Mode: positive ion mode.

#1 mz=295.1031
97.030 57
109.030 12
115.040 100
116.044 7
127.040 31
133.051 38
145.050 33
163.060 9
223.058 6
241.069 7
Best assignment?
Ion formula probably C11H19O9+. Possibly formed in the source. Elutes at 3.4 min.

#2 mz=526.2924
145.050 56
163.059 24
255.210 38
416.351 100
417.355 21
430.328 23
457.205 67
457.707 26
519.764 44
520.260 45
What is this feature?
No formula scored well. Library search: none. Elutes at 3.2 min.

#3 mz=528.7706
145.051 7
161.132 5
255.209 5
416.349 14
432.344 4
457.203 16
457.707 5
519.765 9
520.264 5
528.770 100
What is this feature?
Small ions: 161.132 C12H17+. No formula scored well. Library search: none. Elutes at 3.2 min.

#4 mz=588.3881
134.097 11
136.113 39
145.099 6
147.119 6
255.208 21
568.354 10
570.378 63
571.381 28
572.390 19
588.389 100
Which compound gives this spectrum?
Mass differences fit H2O to 570.378. Small ions: 136.113 C9H14N+, 134.097 C9H12N+. No formula scored well. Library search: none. Elutes at 3.3 min.

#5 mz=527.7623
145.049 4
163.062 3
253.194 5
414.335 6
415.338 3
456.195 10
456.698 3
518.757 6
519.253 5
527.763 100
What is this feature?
No formula scored well. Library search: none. Elutes at 3.2 min.

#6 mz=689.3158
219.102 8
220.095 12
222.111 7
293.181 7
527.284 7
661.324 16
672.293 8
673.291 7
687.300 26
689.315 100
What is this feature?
Mass differences fit NH3 to 672.293, CO to 661.324. Ranked ion formulas (unconfirmed): C37H45N4O9+ (score 0.35, explains 85%). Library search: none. Elutes at 2.7 min.

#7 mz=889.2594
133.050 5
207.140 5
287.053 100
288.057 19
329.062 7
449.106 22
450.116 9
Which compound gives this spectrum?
Tentatively CC1OC(OCC2OC(Oc3c(-c4ccc(O)cc4)oc4cc(OC5OC(CO)C(O)C(O)C5O)cc(O)c4c3=O)C(OC3OCC(O)C(O)C3O)C(O)C2O)C(O)C(O)C1O or a related isomer (C38H48O24, [M+H]+). Likely class: Flavonoids. Estimated probability 0.52. Elutes at 2.2 min.
Annotated peaks: 133.050 C5H9O4+; 287.053 C15H11O6+; 449.106 C21H21O11+

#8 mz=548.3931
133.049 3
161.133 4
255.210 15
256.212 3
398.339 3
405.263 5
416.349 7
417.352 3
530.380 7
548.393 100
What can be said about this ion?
Ion C32H54NO6+, likely [M+H]+ of C32H53NO6; structure open. Estimated probability 0.85. Elutes at 3.6 min.
Annotated peaks: 133.049 C5H9O4+; 161.133 C12H17+; 255.210 C19H27+; 398.339 C27H44NO+; 405.263 C24H37O5+; 530.380 C32H52NO5+ loss of H2O; 548.393 C32H54NO6+ precursor
Possible structures for C32H53NO6 [M+H]+ (probability): CC1CCC2(NC1)OC1CC3C4CCC5CC(OC6OCC(O)C(O)C6O)CCC5(C)C4CCC3(C)C1C2C (in silico), p=0.17; none of these, p=0.83

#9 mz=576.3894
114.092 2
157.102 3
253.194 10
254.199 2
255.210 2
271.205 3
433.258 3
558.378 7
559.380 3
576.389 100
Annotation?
Ion formula probably C33H54NO7+. Estimated probability 0.69. Elutes at 3.4 min.
Annotated peaks: 114.092 C6H12NO+; 157.102 C12H13+; 253.194 C19H25+; 255.210 C19H27+; 271.205 C19H27O+; 433.258 C25H37O6+; 558.378 C33H52NO6+ loss of H2O; 576.389 C33H54NO7+ precursor
Possible structures for C33H53NO7 [M+H]+ (probability): 3beta-{O-glucopyranosyloxy}-22alphaN-spirosol-5-ene, CC1CCC2(NC1)OC1CC3C4CC=C5CC(OC6OC(CO)C(O)C(O)C6O)CCC5(C)C4CCC3(C)C1C2C, p=0.50; none of these, p=0.50

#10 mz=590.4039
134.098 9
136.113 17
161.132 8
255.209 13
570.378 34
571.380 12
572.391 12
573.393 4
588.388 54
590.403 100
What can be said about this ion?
Mass differences fit H2O to 572.391. Small ions: 136.113 C9H14N+, 134.098 C9H12N+. No formula scored well. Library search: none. Elutes at 3.3 min.

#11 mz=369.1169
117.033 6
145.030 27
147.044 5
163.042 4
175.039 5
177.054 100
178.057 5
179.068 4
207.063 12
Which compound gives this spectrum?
[M+H]+ of C17H20O9; probably 4-Feruloylquinic acid, COc1cc(C=CC(=O)OC2C(O)CC(O)(C(=O)O)CC2O)ccc1O or a near isomer. Estimated probability 0.76. Elutes at 2.5 min.
Annotated peaks: 117.033 C8H5O+; 147.044 C9H7O2+; 175.039 C10H7O3+; 177.054 C10H9O3+
Possible structures for C17H20O9 [M+H]+ (probability): 4-Feruloylquinic acid, COc1cc(C=CC(=O)OC2C(O)CC(O)(C(=O)O)CC2O)ccc1O, p=0.17; 3-O-Feruloylquinic acid, COc1cc(C=CC(=O)OC2CC(O)(C(=O)O)CC(O)C2O)ccc1O, p=0.13; Methyl chlorogenate, COC(=O)C1(O)CC(O)C(O)C(OC(=O)C=Cc2ccc(O)c(O)c2)C1, p=0.09; COc1cc(C=CC(=O)OC2CC(O)(OC=O)CC(O)C2O)ccc1O, p=0.04; none of these, p=0.57

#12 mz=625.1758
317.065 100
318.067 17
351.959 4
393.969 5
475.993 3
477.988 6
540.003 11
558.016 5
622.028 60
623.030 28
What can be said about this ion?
Ion formula C28H33O16+; adduct and structure open. Elutes at 3.0 min.

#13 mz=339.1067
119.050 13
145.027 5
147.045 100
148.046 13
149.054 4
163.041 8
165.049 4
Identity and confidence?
Ion formula probably C16H19O8+. Another ion of the same compound would help confirm this. Estimated probability 0.66. Elutes at 2.4 min.
Annotated peaks: 147.045 C9H7O2+

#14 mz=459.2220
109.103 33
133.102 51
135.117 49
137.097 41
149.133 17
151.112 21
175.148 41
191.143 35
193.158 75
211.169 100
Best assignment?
Tentatively CC1=CC(=O)CC(C)(C)C1CCC(C)OC1OC(COC(=O)CC(=O)O)C(O)C(O)C1O or a related isomer (C22H34O10, [M+H]+). Likely class: Fatty Acyls. Estimated probability 0.66. Elutes at 3.3 min.
Annotated peaks: 133.102 C10H13+; 135.117 C10H15+; 137.097 C9H13O+; 149.133 C11H17+; 151.112 C10H15O+; 175.148 C13H19+; 191.143 C13H19O+; 193.158 C13H21O+; 211.169 C13H23O2+
Possible structures for C22H34O10 [M+H]+ (probability): CC1=CC(=O)CC(C)(C)C1CCC(C)OC1OC(COC(=O)CC(=O)O)C(O)C(O)C1O, p=0.66; none of these, p=0.34

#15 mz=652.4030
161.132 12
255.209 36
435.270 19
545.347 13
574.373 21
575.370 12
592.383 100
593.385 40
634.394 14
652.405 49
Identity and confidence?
Ion C35H58NO10+, likely [M+H]+ of C35H57NO10; structure open. Estimated probability 0.85. Elutes at 3.2 min.
Annotated peaks: 161.132 C12H17+; 255.209 C19H27+; 545.347 C32H49O7+; 574.373 C33H52NO7+ loss of C2H6O3; 592.383 C33H54NO8+ loss of C2H4O2; 634.394 C35H56NO9+ loss of H2O; 652.405 C35H58NO10+ precursor
Possible structures for C35H57NO10 [M+H]+ (probability): CC(=O)OC1CC(CO)CNC12OC1CC3C4CCC5CC(OC6OC(CO)C(O)C(O)C6O)CCC5(C)C4CCC3(C)C1C2C (in silico), p=0.21; none of these, p=0.79

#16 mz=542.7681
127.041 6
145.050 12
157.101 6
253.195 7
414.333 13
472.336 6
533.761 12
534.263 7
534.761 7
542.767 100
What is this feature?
No formula scored well. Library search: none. Elutes at 3.4 min.

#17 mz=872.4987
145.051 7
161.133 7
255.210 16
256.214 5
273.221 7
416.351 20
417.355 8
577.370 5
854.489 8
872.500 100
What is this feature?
Ion C44H74NO16+, likely [M+H]+ of C44H73NO16; structure open. Likely class: Steroids and steroid derivatives. Estimated probability 0.95. Elutes at 3.6 min.
Annotated peaks: 161.133 C12H17+; 255.210 C19H27+; 273.221 C19H29O+; 416.351 C27H46NO2+; 577.370 C33H53O8+; 854.489 C44H72NO15+ loss of H2O; 872.500 C44H74NO16+ precursor
Possible structures for C44H73NO16 [M+H]+ (probability): CC1CCC2(NC1)OC1CC3C4CCC5CC(OC6OC(CO)C(OC7OC(CO)C(O)C(O)C7OC7OCC(O)C(O)C7O)C(O)C6O)CCC5(C)C4CCC3(C)C1C2C, p=0.07; CC1CCC2(NC1)OC1CC3C4CCC5CC(OC6OC(CO)C(O)C(OC7OCC(O)C(O)C7O)C6OC6OC(CO)C(O)C(O)C6O)CCC5(C)C4CCC3(C)C1C2C (in silico), p=0.03; none of these, p=0.90

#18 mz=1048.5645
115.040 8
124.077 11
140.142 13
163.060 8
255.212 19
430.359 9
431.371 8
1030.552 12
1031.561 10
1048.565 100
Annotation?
Ion formula probably C51H86NO21+. Likely class: Steroids and steroid derivatives. Estimated probability 0.73. Elutes at 3.6 min.
Annotated peaks: 115.040 C5H7O3+; 140.142 C9H18N+; 163.060 C6H11O5+; 255.212 C19H27+; 1030.552 C51H84NO20+ loss of H2O; 1048.565 C51H86NO21+ precursor

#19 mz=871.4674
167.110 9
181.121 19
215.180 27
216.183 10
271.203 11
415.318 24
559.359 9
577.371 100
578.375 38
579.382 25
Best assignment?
Ion C44H71O17+, likely [M+H]+ of C44H70O17; structure open. This scan alone may not settle the call. Estimated probability 0.72. Elutes at 3.4 min.
Annotated peaks: 181.121 C11H17O2+; 215.180 C16H23+; 415.318 C27H43O3+; 559.359 C33H51O7+; 577.371 C33H53O8+
Possible structures for C44H70O17 [M+H]+ (probability): CC1=C(CCC(C)COC2OC(CO)C(O)C(O)C2O)OC2CC3C4CC=C5CC(OC6OC(CO)C(OC7OCC(O)C(O)C7O)C(O)C6O)CCC5(C)C4CCC3(C)C12, p=0.04; Capsicoside C3, CC1CCC2(OC1)OC1CC3C4CC=C5CC(OC6OC(CO)C(OC7OC(CO)C(O)C(OC8OCC(O)C(O)C8O)C7O)C(O)C6O)CCC5(C)C4CCC3(C)C1C2C, p=0.04; CC1CCC2(OC1)OC1CC3C4CC=C5CC(OC6OC(CO)C(OC7OC(COC8OCC(O)C(O)C8O)C(O)C(O)C7O)C(O)C6O)CCC5(C)C4CCC3(C)C1C2C (in silico), p=0.03; none of these, p=0.89

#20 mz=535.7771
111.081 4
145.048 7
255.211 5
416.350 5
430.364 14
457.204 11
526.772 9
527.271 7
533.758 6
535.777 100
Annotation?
Small ions: 111.081 C7H11O+. No formula scored well. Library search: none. Elutes at 3.6 min.

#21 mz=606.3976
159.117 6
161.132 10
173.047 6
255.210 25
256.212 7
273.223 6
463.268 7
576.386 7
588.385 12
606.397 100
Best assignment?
Ion C34H56NO8+, likely [M+H]+ of C34H55NO8; structure open. Likely class: Steroids and steroid derivatives. Estimated probability 0.74. Elutes at 3.7 min.
Annotated peaks: 159.117 C12H15+; 161.132 C12H17+; 255.210 C19H27+; 273.223 C19H29O+; 463.268 C26H39O7+; 576.386 C33H54NO7+ loss of CH2O; 588.385 C34H54NO7+ loss of H2O; 606.397 C34H56NO8+ precursor
Possible structures for C34H55NO8 [M+H]+ (probability): COC(=O)C1OC(OC2CCC3(C)C(CCC4C3CCC3(C)C4CC4OC5(CCC(C)CN5)C(C)C43)C2)C(O)C(O)C1O (in silico), p=0.13; none of these, p=0.87

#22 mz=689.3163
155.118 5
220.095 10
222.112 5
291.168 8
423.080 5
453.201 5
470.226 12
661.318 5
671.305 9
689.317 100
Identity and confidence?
Mass differences fit H2O to 671.305, CO to 661.318. No formula scored well. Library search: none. Elutes at 3.3 min.

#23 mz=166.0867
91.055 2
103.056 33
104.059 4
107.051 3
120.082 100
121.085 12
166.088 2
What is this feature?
Ion formula probably C9H12NO2+. This scan alone may not settle the call. Elutes at 0.5 min.

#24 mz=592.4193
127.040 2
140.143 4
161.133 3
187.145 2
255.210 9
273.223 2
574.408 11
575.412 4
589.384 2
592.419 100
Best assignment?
Ion C34H58NO7+, likely [M+H]+ of C34H57NO7; structure open. Likely class: Steroids and steroid derivatives. Estimated probability 0.89. Elutes at 3.6 min.
Annotated peaks: 140.143 C9H18N+; 161.133 C12H17+; 255.210 C19H27+; 273.223 C19H29O+; 574.408 C34H56NO6+ loss of H2O; 592.419 C34H58NO7+ precursor
Possible structures for C34H57NO7 [M+H]+ (probability): CC1CCC2(OC3CC4C5CCC6CC(OC7OC(CO)C(O)C(O)C7O)CCC6(C)C5CCC4(C)C3C2C)N(C)C1 (in silico), p=0.18; none of these, p=0.82

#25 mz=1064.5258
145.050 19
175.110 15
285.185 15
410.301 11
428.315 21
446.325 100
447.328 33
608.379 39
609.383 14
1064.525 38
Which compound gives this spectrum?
Ion C50H82NO23+, likely [M+H]+ of C50H81NO23; structure open. Likely class: Steroids and steroid derivatives. Estimated probability 0.82. Elutes at 3.1 min.
Annotated peaks: 145.050 C6H9O4+; 285.185 C19H25O2+; 428.315 C27H42NO3+; 446.325 C27H44NO4+; 608.379 C33H54NO9+; 1064.525 C50H82NO23+ precursor

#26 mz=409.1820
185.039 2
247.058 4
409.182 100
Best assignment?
Ion formula probably C19H30NaO8+. Estimated probability 0.67. Elutes at 2.2 min.
Annotated peaks: 247.058 C11H12NaO5+; 409.182 C19H30NaO8+ precursor

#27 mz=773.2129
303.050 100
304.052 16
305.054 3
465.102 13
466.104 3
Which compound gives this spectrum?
Tentatively CC1OC(OCC2OC(Oc3cc(O)c4c(=O)c(OC5OC(CO)C(O)C(O)C5O)c(-c5ccc(O)c(O)c5)oc4c3)C(O)C(O)C2O)C(O)C(O)C1O or a related isomer (C33H40O21, [M+H]+). Likely class: Flavonoids. Estimated probability 0.53. Elutes at 2.2 min.
Annotated peaks: 303.050 C15H11O7+; 465.102 C21H21O12+

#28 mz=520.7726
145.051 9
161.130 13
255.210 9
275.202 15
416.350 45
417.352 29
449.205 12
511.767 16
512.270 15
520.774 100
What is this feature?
No formula scored well. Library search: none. Elutes at 3.7 min.

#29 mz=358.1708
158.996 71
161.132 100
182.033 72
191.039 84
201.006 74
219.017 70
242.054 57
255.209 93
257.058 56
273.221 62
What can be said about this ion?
No formula scored well. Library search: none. Elutes at 3.6 min.

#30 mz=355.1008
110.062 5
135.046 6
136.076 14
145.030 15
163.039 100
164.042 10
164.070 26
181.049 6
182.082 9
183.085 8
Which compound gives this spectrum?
Tentatively Chlorogenic Acid, O=C(C=Cc1ccc(O)c(O)c1)OC1CC(O)(C(=O)O)CC(O)C1O (C16H18O9, [M+H]+). Likely class: Cinnamic acids and derivatives. Estimated probability 0.57. Elutes at 0.6 min.
Annotated peaks: 145.030 C9H5O2+; 163.039 C9H7O3+; 181.049 C9H9O4+
Possible structures for C16H18O9 [M+H]+ (probability): Chlorogenic Acid, O=C(C=Cc1ccc(O)c(O)c1)OC1CC(O)(C(=O)O)CC(O)C1O, p=0.57; 1-Caffeoylquinic acid, O=C(C=Cc1ccc(O)c(O)c1)OC1(C(=O)O)CC(O)C(O)C(O)C1, p=0.18; Cryptochlorogenic acid, O=C(C=Cc1ccc(O)c(O)c1)OC1C(O)CC(O)(C(=O)O)CC1O, p=0.06; none of these, p=0.19

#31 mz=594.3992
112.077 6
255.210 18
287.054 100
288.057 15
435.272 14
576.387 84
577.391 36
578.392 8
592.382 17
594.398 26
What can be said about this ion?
Ion formula probably C33H56NO8+. Likely class: Steroids and steroid derivatives. Estimated probability 0.85. Elutes at 3.0 min.
Annotated peaks: 112.077 C6H10NO+; 255.210 C19H27+; 287.054 C15H11O6+; 435.272 C25H39O6+; 576.387 C33H54NO7+ loss of H2O; 594.398 C33H56NO8+ precursor

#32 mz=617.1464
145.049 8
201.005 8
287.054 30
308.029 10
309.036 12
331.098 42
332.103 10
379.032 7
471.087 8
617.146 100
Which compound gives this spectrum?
[M+Na]+ of C27H30O15; probably kaempferol-3-O-rutinoside, CC1OC(OCC2OC(Oc3c(-c4ccc(O)cc4)oc4cc(O)cc(O)c4c3=O)C(O)C(O)C2O)C(O)C(O)C1O or a near isomer. Likely class: Flavonoids. Estimated probability 0.83. Elutes at 3.0 min.
Annotated peaks: 145.049 C6H9O4+; 379.032 C16H11O11+; 471.087 C21H20NaO11+; 617.146 C27H30NaO15+ precursor
Possible structures for C27H30O15 [M+Na]+ (probability): kaempferol-3-O-rutinoside, CC1OC(OCC2OC(Oc3c(-c4ccc(O)cc4)oc4cc(O)cc(O)c4c3=O)C(O)C(O)C2O)C(O)C(O)C1O, p=0.83; Kaempferol-7-O-neohesperidoside, CC1OC(OC2C(Oc3c(-c4ccc(O)cc4)oc4cc(O)cc(O)c4c3=O)OC(CO)C(O)C2O)C(O)C(O)C1O, p=0.03; none of these, p=0.14

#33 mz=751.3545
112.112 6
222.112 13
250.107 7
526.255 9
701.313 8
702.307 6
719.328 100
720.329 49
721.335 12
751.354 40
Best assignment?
Mass differences fit CH4O to 719.328. Small ions: 112.112 C7H14N+. No formula scored well. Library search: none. Elutes at 3.1 min.

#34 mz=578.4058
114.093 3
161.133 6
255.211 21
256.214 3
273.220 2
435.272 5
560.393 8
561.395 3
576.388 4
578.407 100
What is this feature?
Ion C33H56NO7+, likely [M+H]+ of C33H55NO7; structure open. Likely class: Steroids and steroid derivatives. This scan alone may not settle the call. Estimated probability 0.88. Elutes at 3.2 min.
Annotated peaks: 114.093 C6H12NO+; 161.133 C12H17+; 255.211 C19H27+; 273.220 C19H29O+; 435.272 C25H39O6+; 560.393 C33H54NO6+ loss of H2O; 578.407 C33H56NO7+ precursor
Possible structures for C33H55NO7 [M+H]+ (probability): CC1CCC2(NC1)OC1CC3C4CCC5CC(OC6OC(CO)C(O)C(O)C6O)CCC5(C)C4CCC3(C)C1C2C, p=0.37; Capsicastrine, CC1CCC(C(C)C2C(O)CC3C4CC=C5CC(OC6OC(CO)C(O)C(O)C6O)CCC5(C)C4CCC32C)NC1, p=0.04; none of these, p=0.59

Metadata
Organism: Solanum lycopersicum
MS platform: maXis
Method: maXis QTOF, C18, positive mode
Material: petiole
Dataset: 3D Nightshade MaXis
